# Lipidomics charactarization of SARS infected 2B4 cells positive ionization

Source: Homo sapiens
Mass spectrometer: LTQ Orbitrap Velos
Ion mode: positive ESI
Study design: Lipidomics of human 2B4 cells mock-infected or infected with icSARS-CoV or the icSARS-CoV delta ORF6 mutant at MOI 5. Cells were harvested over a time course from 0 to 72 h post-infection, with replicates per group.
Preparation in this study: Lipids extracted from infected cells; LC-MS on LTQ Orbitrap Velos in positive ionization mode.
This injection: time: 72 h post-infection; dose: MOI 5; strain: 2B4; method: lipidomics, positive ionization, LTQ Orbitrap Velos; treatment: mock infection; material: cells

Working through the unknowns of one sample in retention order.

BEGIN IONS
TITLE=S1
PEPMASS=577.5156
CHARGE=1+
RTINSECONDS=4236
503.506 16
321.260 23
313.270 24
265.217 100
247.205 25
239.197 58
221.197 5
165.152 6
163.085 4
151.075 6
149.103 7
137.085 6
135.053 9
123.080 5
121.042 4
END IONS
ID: Tentative composition C37H69O4+. A better scan would help confirm this.

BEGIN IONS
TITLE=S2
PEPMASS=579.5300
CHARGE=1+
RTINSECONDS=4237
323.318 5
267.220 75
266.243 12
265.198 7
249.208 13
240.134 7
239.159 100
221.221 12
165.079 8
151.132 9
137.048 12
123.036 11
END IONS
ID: Composition C37H71O4+; not identified further. A better scan would help confirm this.

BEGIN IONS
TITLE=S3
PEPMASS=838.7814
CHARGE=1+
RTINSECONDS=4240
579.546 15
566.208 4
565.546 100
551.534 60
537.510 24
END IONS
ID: Tentative composition C52H104NO6+.

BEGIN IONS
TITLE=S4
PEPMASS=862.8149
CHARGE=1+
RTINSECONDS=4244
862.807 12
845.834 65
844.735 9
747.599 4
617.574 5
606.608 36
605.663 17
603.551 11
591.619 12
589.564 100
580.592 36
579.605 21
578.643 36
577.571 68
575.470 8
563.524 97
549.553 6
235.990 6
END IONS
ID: Composition C55H108NO5+; not identified further. A better scan would help confirm this.

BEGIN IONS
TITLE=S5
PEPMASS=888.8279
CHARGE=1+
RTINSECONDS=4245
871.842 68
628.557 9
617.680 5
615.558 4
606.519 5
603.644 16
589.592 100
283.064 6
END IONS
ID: Tentative composition C57H110NO5+. A better scan would help confirm this.

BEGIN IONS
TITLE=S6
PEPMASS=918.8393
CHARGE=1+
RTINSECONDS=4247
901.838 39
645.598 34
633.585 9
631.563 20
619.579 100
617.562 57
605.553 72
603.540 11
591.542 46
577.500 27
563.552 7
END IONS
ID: Tentative composition C58H112NO6+.

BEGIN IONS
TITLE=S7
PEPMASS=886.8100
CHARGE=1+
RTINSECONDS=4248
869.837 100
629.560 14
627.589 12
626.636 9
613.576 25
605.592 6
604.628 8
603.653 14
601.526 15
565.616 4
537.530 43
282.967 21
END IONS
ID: Tentative composition C57H108NO5+. A better scan would help confirm this. Some main peaks are unassigned, so the spectrum may be mixed.

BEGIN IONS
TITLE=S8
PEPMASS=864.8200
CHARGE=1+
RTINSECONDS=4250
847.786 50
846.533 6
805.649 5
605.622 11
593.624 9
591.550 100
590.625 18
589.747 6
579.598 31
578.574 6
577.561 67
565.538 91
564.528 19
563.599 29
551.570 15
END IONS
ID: Tentative composition C55H108NO5+. What was isolated is the M+2 isotope of that ion.

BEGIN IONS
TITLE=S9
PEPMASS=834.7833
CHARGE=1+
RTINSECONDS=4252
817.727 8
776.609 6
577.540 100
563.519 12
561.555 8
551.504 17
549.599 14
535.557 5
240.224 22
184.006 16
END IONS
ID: Tentative composition C53H104NO5+. Estimated probability 0.82.
Chance of each structure for C53H103NO5 [M+H]+: 0.04 CCCCCCCCCCC=CC(O)C(CO)NC(=O)CCCCCCCCCCCCCCCOC(=O)CCCCCCCCCCCCCCCCCCCCC; 0.04 CCCCCCCCCCC=CC(O)C(CO)NC(=O)CCCCCCCCCCCCCCCCCCCCCCOC(=O)CCCCCCCCCCCCCC; 0.04 CCCCCCCCCCC=CC(O)C(CO)NC(=O)CCCCCCCCCCCCCCCCCCOC(=O)CCCCCCCCCCCCCCCCCC; 0.03 CCCCCCCCCCC=CC(O)C(CO)NC(=O)CCCCCCCCCCCCCCCCOC(=O)CCCCCCCCCCCCCCCCCCCC; 0.03 CCCCCCCCCCC=CC(O)C(CO)NC(=O)CCCCCCCCCCCCCCCCCOC(=O)CCCCCCCCCCCCCCCCCCC; 0.82 none of these
Annotated peaks: 561.555: C38H73O2+

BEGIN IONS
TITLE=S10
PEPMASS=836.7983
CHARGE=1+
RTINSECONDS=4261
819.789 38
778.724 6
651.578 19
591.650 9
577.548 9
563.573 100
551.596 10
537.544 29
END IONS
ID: Tentative composition C53H106NO5+. A better scan would help confirm this. Estimated probability 0.79.
Annotated peaks: 778.724: C49H96NO5+; 563.573: C38H75O2+

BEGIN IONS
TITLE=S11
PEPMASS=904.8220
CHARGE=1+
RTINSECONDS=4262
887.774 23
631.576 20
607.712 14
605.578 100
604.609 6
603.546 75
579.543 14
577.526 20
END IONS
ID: Composition C57H110NO6+; not identified further. A better scan would help confirm this.

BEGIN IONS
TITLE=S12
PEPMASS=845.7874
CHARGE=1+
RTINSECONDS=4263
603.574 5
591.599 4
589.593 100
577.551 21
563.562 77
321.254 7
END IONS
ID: Tentative composition C55H105O5+. A better scan would help confirm this.

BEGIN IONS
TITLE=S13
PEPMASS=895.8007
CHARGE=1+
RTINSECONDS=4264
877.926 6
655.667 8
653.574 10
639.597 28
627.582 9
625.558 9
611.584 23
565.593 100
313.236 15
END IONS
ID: Tentative composition C59H107O5+. A better scan would help confirm this.

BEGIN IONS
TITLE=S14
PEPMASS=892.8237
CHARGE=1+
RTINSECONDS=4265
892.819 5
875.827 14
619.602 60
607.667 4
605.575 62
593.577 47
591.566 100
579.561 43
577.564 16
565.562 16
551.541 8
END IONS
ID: Composition C56H110NO6+; not identified further. A better scan would help confirm this.

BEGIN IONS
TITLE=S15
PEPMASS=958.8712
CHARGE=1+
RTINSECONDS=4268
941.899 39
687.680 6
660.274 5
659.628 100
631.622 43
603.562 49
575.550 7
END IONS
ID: Tentative composition C61H116NO6+. Estimated probability 0.78.
Annotated peaks: 659.628: C44H83O3+

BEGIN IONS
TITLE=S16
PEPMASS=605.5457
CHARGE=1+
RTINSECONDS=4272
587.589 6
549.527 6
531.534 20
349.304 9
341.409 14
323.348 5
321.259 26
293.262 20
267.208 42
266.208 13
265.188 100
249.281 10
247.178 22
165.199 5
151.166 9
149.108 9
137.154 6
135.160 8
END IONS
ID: Tentative composition C39H73O4+. A better scan would help confirm this.

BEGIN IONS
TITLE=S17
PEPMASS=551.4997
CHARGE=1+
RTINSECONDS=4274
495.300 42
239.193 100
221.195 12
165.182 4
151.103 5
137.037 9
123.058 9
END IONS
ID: Tentative composition C35H67O4+. A better scan would help confirm this.

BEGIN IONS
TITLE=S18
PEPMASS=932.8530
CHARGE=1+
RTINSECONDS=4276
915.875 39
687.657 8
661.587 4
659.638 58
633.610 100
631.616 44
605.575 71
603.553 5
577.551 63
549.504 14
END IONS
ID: Composition C59H114NO6+; not identified further. A better scan would help confirm this.

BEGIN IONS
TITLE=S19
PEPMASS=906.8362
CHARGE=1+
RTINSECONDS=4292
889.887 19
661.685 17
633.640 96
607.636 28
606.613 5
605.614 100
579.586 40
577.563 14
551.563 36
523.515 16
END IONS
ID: Tentative composition C57H112NO6+. A better scan would help confirm this.

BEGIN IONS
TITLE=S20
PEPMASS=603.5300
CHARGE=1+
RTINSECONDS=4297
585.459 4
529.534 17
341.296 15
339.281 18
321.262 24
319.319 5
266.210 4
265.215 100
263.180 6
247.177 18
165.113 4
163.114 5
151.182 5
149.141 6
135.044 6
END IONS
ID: Tentative composition C39H71O4+. Estimated probability 0.58.
Annotated peaks: 265.215: C17H29O2+; 135.044: C8H7O2+

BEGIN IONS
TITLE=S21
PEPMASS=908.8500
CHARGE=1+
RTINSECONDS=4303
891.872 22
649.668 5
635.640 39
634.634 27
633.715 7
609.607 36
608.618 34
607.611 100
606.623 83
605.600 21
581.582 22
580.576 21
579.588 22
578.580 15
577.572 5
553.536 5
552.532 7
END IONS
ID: Tentative composition C57H112NO6+. What was isolated is the M+2 isotope of that ion.

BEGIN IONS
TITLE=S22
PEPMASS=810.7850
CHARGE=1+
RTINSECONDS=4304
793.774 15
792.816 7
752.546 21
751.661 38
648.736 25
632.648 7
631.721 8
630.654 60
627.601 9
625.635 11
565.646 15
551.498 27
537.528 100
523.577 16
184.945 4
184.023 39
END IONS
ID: Tentative composition C51H104NO5+.

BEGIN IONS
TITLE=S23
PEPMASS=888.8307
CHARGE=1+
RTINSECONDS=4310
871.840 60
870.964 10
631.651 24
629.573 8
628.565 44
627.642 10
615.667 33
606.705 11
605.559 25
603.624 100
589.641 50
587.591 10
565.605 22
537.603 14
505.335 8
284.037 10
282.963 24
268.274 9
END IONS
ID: Tentative composition C57H110NO5+.

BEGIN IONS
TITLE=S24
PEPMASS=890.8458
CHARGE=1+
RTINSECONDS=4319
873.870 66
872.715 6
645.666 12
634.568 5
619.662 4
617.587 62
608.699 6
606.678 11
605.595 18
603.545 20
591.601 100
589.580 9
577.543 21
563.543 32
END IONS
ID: Tentative composition C57H112NO5+.

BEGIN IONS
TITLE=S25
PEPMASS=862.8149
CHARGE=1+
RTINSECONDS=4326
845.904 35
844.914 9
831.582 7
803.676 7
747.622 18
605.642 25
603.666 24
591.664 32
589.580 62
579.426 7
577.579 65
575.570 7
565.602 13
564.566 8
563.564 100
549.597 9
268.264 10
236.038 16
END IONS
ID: Tentative composition C55H108NO5+. A better scan would help confirm this.
